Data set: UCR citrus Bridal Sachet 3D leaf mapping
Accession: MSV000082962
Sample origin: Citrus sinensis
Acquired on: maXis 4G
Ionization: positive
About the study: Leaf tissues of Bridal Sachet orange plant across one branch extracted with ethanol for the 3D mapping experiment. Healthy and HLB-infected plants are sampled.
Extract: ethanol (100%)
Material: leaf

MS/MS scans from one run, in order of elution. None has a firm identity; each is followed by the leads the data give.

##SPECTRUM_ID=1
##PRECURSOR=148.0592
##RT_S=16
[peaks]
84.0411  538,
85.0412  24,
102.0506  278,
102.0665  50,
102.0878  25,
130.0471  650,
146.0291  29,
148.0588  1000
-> Ion formula C5H10NO4+; adduct and structure open. This scan alone may not settle the call.

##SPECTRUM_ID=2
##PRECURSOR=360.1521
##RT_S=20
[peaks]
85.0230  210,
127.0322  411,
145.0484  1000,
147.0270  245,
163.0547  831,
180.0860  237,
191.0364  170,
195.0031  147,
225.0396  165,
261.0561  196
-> Ion formula C12H26NO11+; adduct and structure open. This scan alone may not settle the call. Some main peaks are unassigned, so the spectrum may be mixed.

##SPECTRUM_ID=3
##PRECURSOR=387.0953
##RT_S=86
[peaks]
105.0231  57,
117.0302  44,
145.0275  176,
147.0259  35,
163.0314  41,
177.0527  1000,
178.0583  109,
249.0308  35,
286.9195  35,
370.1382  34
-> Ion C16H19O11+, likely [M+H]+ of C16H18O11; structure open. This scan alone may not settle the call. Confidence 0.91.
Fragment ions: m/z 145.0275 C9H5O2+ | m/z 177.0527 C10H9O3+
Possible structures for C16H18O11 [M+H]+ (probability): O-Feruloylgalactaric acid, COc1cc(C=CC(=O)OC(C(=O)O)C(O)C(O)C(O)C(=O)O)ccc1O (26%) | not listed (74%)

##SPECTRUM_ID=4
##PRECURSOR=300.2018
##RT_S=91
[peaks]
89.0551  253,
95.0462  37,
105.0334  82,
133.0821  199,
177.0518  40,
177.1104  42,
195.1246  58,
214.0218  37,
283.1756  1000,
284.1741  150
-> Best ion formula, uncertain: C12H30NO7+. This ion alone may not settle the call. Confidence 0.80.
Fragment ions: m/z 105.0334 C7H5O+ | m/z 283.1756 C12H27O7+ (loss of NH3)

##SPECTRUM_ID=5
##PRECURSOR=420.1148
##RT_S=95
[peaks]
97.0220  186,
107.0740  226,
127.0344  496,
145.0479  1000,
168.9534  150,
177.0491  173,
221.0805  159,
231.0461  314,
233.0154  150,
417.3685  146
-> Best ion formula, uncertain: C16H22NO12+. This scan alone may not settle the call.

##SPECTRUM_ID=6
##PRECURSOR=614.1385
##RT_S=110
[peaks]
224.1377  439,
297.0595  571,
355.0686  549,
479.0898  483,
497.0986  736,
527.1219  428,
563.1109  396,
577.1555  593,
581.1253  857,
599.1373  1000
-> No annotation.

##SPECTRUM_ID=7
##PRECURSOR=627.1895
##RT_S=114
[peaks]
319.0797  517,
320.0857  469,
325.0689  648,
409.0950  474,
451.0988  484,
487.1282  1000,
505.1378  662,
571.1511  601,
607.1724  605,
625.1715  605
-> Ion C28H35O16+, likely [M+H]+ of C28H34O16; structure open. This scan alone may not settle the call. Confidence 0.92.
Fragment ions: m/z 319.0797 C16H15O7+ | m/z 325.0689 C18H13O6+ | m/z 409.0950 C15H21O13+ | m/z 487.1282 C17H27O16+
Possible structures for C28H34O16 [M+H]+ (probability): COc1cc(C2Oc3cc(O)cc(O)c3C(=O)C2OC2OC(COC3OC(C)C(O)C(O)C3O)C(O)C(O)C2O)ccc1O (18%) | COc1ccc(C2Oc3cc(OC4OC(CO)C(O)C(O)C4OC4OC(C)C(O)C(O)C4O)cc(O)c3C(=O)C2O)cc1O (8%) | not listed (74%)

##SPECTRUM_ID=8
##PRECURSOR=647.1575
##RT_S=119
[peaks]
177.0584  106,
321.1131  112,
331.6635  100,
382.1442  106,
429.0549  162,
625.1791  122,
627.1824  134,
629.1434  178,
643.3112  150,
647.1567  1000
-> Best ion formula, uncertain: C28H32NaO16+.

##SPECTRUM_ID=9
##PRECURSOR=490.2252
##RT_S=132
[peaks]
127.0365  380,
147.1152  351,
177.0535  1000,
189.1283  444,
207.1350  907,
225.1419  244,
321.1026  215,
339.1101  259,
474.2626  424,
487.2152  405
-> Best ion formula, uncertain: C22H36NO11+. This scan alone may not settle the call. Some main peaks are unassigned, so the spectrum may be mixed.

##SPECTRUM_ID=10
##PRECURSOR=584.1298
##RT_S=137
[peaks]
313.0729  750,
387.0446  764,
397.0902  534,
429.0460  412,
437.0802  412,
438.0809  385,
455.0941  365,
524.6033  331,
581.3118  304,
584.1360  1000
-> Unassigned.

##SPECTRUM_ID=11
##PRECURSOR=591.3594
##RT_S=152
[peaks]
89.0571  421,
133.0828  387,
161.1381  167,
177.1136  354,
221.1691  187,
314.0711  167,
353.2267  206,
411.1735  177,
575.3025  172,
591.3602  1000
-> Best ion formula, uncertain: C26H55O14+. This scan alone may not settle the call. Some main peaks are unassigned, so the spectrum may be mixed.

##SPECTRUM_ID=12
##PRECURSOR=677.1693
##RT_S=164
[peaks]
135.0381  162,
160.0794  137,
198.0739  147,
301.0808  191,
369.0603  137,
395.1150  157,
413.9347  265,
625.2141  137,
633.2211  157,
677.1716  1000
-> Ion C29H34NaO17+, likely [M+Na]+ of C29H34O17; structure open. This ion alone may not settle the call. Confidence 0.79.
Fragment ions: m/z 301.0808 C18H14NaO3+ | m/z 677.1716 C29H34NaO17+ (precursor)

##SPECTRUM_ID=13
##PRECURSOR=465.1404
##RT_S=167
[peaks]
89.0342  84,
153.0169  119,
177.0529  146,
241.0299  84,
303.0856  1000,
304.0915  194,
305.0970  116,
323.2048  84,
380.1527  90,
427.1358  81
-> Best ion formula, uncertain: C22H25O11+. May be an in-source fragment. Confidence 0.80.
Fragment ions: m/z 153.0169 C7H5O4+ | m/z 177.0529 C10H9O3+ | m/z 303.0856 C16H15O6+

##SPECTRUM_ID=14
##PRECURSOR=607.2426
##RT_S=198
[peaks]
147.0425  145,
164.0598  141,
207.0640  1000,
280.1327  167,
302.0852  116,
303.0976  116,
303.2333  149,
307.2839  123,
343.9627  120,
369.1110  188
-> Ion C30H39O13+, likely [M+H]+ of C30H38O13; structure open. This scan alone may not settle the call. Confidence 0.70.
Fragment ions: m/z 147.0425 C9H7O2+ | m/z 207.0640 C11H11O4+ | m/z 303.0976 C20H15O3+ | m/z 303.2333 C20H31O2+

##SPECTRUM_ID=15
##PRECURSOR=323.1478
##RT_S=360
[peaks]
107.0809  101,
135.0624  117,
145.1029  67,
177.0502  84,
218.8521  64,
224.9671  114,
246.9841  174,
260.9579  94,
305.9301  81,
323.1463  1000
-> Best ion formula, uncertain: C15H24NaO6+. This ion alone may not settle the call.

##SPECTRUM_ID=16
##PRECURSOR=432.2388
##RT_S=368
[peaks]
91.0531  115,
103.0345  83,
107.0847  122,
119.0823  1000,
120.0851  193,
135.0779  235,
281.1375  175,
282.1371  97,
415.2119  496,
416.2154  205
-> Best ion formula, uncertain: C24H34NO6+. Some main peaks are unassigned, so the spectrum may be mixed.

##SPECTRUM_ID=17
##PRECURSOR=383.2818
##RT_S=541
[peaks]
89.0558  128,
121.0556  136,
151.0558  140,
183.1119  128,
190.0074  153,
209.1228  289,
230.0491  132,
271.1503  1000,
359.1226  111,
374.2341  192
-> Best ion formula, uncertain: C22H39O5+. This scan alone may not settle the call. Some main peaks are unassigned, so the spectrum may be mixed.

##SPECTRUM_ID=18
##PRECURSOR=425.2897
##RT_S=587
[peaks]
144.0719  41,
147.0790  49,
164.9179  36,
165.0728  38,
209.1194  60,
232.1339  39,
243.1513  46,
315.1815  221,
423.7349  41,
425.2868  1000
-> Best ion formula, uncertain: C22H42NaO6+. This ion alone may not settle the call.

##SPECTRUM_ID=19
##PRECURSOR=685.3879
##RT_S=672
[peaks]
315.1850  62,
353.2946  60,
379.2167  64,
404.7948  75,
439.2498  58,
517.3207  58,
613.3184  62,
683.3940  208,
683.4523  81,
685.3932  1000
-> Best ion formula, uncertain: C34H62KO11+. This ion alone may not settle the call.

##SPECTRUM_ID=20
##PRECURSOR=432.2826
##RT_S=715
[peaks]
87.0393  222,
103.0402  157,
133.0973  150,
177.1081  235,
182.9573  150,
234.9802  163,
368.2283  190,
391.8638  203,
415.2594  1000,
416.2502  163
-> Best ion formula, uncertain: C18H42NO10+. This spectrum alone may not be enough to confirm it. Some main peaks are unassigned, so the spectrum may be mixed.

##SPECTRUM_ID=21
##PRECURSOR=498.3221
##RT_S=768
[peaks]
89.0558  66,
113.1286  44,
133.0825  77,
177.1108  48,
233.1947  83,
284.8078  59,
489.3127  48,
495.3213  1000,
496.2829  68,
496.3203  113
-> Best ion formula, uncertain: C23H48NO10+. This spectrum alone may not be enough to confirm it. Some main peaks are unassigned, so the spectrum may be mixed.

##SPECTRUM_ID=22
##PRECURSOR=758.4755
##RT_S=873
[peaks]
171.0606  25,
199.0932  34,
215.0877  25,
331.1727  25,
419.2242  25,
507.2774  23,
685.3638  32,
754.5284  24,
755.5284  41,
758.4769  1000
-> Ion formula C32H72NO18+; adduct and structure open. This ion alone may not settle the call.

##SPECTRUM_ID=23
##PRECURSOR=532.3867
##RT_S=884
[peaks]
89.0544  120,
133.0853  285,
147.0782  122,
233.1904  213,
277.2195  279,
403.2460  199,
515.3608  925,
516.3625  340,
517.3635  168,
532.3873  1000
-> [M+NH4]+ of C28H50O8, probably CC(C)(C)CC(C)(C)c1ccc(OCCOCCOCCOCCOCCOCCOCCO)cc1. This scan alone may not settle the call. Confidence 0.70.
Fragment ions: m/z 233.1904 C16H25O+ (piece *CCOc1ccc(C(C)(C)CC(C)(C)C)cc1) | m/z 515.3608 C28H51O8+ (loss of NH3) | m/z 532.3873 C28H54NO8+ (precursor)
Possible structures for C28H50O8 [M+NH4]+ (probability): CC(C)(C)CC(C)(C)c1ccc(OCCOCCOCCOCCOCCOCCOCCO)cc1 (70%) | CCCCCC(C)(C)c1ccc(OCCOCCOCCOCCOCCOCCOCCO)cc1 (3%) | not listed (27%)
